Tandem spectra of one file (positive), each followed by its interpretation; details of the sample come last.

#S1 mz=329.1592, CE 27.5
55.0187 5 C3H3O+
57.0341 2
61.0293 2
65.0393 3
69.0341 10 C4H5O+
79.0552 5 C6H7+
81.0343 4 C5H5O+
81.0706 10 C6H9+
85.0288 19 C4H5O2+
91.0546 14 C7H7+
93.0703 23 C7H9+
94.0419 2
95.0499 3
97.0291 6 C5H5O2+
98.9846 36
105.0704 5 C8H9+
107.0498 8 C7H7O+
107.0860 10 C8H11+
109.0650 100 C7H9O+
121.0650 82 C8H9O+
121.1014 18 C9H13+
127.0391 4
130.1477 2
131.0856 12 C10H11+ loss of C6H14O7
132.0891 3
140.0107 3
145.0501 2
149.0960 71 C10H13O+ loss of C6H12O6
167.1064 52 C10H15O2+ loss of C6H10O5
174.9929 2
Interpretation: C16H25O7+; most likely C16H24O7 as [M+H]+. No structure assigned.
Candidates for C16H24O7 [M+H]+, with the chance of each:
  CC1=CC(=O)C2CC1C2(C)COC1OC(CO)C(O)C(O)C1O 11%
  not listed 89%

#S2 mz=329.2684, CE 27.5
55.0550 66 C4H7+
57.0341 13 C3H5O+
57.0706 35 C4H9+
67.0549 58 C5H7+
69.0706 77 C5H9+
71.0497 9 C4H7O+
71.0860 20 C5H11+
79.0549 46 C6H7+
81.0704 77 C6H9+
83.0861 56 C6H11+
93.0703 52 C7H9+
95.0859 53 C7H11+
97.0649 22 C6H9O+
97.1015 47 C7H13+
98.9845 100
107.0856 37 C8H11+
109.1015 29 C8H13+
111.0806 11 C7H11O+
111.1173 9 C8H15+
121.1014 81 C9H13+
123.1171 18 C9H15+
135.1165 49 C10H15+ loss of C9H22O4
137.1323 14 C10H17+ loss of C9H20O4
149.1326 15 C11H17+ loss of C8H20O4
153.1276 9 C10H17O+ loss of C9H20O3
154.9623 8
219.2107 54 C16H27+ loss of C3H10O4
237.2216 47 C16H29O+ loss of C3H8O3
311.2587 36 C19H35O3+ loss of H2O
Interpretation: The ion is C19H37O4+.

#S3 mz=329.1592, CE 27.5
55.0188 2
69.0344 3
79.0550 3
81.0705 7 C6H9+
83.0500 2
85.0290 6 C4H5O2+
85.0656 6 C5H9O+
91.0548 11 C7H7+
93.0703 19 C7H9+
94.0421 4
95.0495 2
98.9846 35
105.0706 3
107.0497 4
107.0857 15 C8H11+
109.0651 100 C7H9O+
121.0649 27 C8H9O+
121.1013 22 C9H13+
131.0857 8 C10H11+ loss of C6H14O7
137.0596 7 C8H9O2+ loss of C8H16O5
140.0112 3
149.0961 25 C10H13O+ loss of C6H12O6
164.0712 2
167.1066 53 C10H15O2+ loss of C6H10O5
175.0760 3
Interpretation: C16H25O7+; most likely C16H24O7 as [M+H]+. No structure assigned.
Candidates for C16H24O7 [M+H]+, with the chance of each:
  CC1=CC(=O)C2CC1C2(C)COC1OC(CO)C(O)C(O)C1O 11%
  not listed 89%

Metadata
Organism listed for the study: Ginkgo biloba
Acquired on: Q Exactive
Dataset: Reference metabolome of Ginkgo biloba, several tissues, redundant spectra removed
